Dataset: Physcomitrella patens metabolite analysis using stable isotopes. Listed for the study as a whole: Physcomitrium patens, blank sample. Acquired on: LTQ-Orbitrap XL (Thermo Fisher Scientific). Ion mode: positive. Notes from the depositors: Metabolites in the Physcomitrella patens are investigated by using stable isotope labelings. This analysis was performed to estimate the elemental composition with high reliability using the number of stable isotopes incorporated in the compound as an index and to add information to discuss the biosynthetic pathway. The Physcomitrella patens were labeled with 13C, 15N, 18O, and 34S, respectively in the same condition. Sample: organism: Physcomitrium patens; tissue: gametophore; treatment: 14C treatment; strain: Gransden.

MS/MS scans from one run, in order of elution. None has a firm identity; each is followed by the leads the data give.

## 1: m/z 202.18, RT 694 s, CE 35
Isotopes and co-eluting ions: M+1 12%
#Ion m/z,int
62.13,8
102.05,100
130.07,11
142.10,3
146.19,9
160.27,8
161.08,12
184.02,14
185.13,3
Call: Tentative composition C11H24NO2+. The call may need more than this one scan.
Chance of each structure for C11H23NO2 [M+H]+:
- 4-Hydroxy-1-(2-hydroxyethyl)-2,2,6,6-tetramethylpiperidine, CC1(C)CC(O)CC(C)(C)N1CCO: 40%
- not listed: 60%

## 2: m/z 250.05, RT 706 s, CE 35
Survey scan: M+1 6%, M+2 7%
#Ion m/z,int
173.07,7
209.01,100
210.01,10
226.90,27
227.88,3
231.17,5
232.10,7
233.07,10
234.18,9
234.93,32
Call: Reads as inorganic or metal-containing ion. This scan alone may not settle the call.

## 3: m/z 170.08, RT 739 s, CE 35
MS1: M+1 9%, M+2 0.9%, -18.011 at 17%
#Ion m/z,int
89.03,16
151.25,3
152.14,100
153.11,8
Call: Tentative composition C8H12NO3+. The call may need more than this one scan.

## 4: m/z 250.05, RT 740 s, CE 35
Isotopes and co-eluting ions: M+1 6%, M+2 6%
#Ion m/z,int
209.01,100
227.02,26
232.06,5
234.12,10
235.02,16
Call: Reads as inorganic or metal-containing ion. This scan alone may not settle the call.

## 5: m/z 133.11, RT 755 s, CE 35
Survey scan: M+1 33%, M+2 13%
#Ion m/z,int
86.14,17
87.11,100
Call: Ion formula C6H14NO2+; adduct and structure open. What was isolated is the M+1 isotope of that ion.

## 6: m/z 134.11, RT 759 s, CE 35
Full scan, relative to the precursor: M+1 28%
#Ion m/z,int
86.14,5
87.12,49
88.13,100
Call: Tentative composition C6H14NO2+. What was isolated is the M+2 isotope of that ion.

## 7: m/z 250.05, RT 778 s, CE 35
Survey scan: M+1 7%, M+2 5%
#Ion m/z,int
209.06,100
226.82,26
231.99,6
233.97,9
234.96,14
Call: Reads as inorganic or metal-containing ion. This scan alone may not settle the call.

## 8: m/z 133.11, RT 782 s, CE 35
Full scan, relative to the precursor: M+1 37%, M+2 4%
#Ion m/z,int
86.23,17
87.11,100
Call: Ion formula C6H14NO2+; adduct and structure open. What was isolated is the M+1 isotope of that ion.

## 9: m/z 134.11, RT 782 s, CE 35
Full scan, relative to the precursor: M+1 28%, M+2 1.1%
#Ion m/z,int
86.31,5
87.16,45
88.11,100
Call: Ion formula C6H14NO2+; adduct and structure open. What was isolated is the M+2 isotope of that ion.

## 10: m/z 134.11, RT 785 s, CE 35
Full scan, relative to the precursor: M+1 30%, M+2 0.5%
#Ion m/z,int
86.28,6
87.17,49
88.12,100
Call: Tentative composition C6H14NO2+. What was isolated is the M+2 isotope of that ion.

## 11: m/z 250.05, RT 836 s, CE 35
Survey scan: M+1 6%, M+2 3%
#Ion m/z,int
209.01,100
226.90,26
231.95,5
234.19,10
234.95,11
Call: Reads as inorganic or metal-containing ion. This scan alone may not settle the call.

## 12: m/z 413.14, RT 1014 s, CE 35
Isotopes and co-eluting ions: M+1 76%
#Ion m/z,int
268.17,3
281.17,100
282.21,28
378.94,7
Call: Reads as siloxane background ion. This scan alone may not settle the call.

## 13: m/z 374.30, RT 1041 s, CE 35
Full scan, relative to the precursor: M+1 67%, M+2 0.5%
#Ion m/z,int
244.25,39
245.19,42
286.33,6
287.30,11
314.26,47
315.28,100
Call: Tentative composition C22H37N4O+. What was isolated is the M+1 isotope of that ion.

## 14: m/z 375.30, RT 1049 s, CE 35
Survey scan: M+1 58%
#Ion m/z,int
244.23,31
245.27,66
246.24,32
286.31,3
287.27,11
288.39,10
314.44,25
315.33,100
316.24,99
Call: Tentative composition C22H37N4O+. What was isolated is the M+2 isotope of that ion.

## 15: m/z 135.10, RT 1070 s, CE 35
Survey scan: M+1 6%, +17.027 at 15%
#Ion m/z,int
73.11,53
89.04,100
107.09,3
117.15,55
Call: Ion formula C6H15O3+; adduct and structure open. This scan alone may not settle the call.

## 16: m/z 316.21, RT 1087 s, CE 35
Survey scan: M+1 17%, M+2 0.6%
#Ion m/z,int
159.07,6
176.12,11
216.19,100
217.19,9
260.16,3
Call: Tentative composition C16H30NO5+. The call may need more than this one scan.

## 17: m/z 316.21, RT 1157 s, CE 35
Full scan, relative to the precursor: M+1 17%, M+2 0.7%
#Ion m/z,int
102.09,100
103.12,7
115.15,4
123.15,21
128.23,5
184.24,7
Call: Tentative composition C16H30NO5+. The call may need more than this one scan.

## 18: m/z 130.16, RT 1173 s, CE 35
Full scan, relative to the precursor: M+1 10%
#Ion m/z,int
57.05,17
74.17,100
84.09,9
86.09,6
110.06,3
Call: Tentative composition C8H20N+. This scan alone may not settle the call.

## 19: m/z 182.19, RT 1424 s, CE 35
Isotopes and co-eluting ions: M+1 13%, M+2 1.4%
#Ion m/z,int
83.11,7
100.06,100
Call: Tentative composition C12H24N+. This scan alone may not settle the call.

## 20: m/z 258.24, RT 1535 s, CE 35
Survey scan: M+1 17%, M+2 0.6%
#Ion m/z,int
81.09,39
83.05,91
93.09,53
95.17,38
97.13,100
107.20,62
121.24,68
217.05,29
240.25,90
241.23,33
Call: Tentative composition C15H32NO2+. The call may need more than this one scan.

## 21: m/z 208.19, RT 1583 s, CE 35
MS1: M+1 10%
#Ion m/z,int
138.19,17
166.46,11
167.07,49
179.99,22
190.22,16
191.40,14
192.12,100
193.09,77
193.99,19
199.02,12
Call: Tentative composition C10H26NO3+. The call may need more than this one scan.

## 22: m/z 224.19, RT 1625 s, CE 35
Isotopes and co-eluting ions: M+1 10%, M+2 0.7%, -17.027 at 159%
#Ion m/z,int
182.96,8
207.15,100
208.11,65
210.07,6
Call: Tentative composition C10H26NO4+. Another ion of the same compound would help confirm this.

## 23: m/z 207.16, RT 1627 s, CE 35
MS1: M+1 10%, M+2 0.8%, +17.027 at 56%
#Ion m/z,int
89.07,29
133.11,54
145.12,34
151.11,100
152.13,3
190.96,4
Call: Tentative composition C10H23O4+. This scan alone may not settle the call.

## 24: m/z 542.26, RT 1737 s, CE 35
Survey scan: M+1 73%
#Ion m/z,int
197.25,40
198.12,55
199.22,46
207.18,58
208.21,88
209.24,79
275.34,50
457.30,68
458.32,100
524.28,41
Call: Tentative composition C29H35FN3O6+. What was isolated is the M+2 isotope of that ion.

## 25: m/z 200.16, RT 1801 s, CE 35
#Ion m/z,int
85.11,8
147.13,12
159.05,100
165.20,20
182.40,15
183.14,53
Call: Tentative composition C11H22NO2+. The call may need more than this one scan. The spectrum may be mixed.

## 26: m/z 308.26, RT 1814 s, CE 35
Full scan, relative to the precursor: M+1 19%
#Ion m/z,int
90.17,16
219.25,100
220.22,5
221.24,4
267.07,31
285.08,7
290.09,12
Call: Tentative composition C19H34NO2+. The call may need more than this one scan.

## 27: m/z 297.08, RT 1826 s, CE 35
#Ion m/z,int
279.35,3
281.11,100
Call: Reads as siloxane background ion. This scan alone may not settle the call.

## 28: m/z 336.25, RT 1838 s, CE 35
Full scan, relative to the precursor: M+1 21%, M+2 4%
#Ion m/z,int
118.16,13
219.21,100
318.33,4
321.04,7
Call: Tentative composition C20H34NO3+. The call may need more than this one scan.

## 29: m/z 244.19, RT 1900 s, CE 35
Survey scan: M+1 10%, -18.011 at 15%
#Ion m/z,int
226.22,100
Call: Ion formula C13H26NO3+; adduct and structure open. This scan alone may not settle the call.

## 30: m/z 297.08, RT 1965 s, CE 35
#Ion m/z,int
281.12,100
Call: Reads as siloxane background ion. This scan alone may not settle the call.

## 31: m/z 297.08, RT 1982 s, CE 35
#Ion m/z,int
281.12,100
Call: Reads as siloxane background ion. This scan alone may not settle the call.

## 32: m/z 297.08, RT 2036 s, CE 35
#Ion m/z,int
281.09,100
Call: Reads as siloxane background ion. This scan alone may not settle the call.

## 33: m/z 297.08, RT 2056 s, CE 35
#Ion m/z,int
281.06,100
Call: Reads as siloxane background ion. This scan alone may not settle the call.

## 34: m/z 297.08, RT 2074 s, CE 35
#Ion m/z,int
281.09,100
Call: Reads as siloxane background ion. This scan alone may not settle the call.
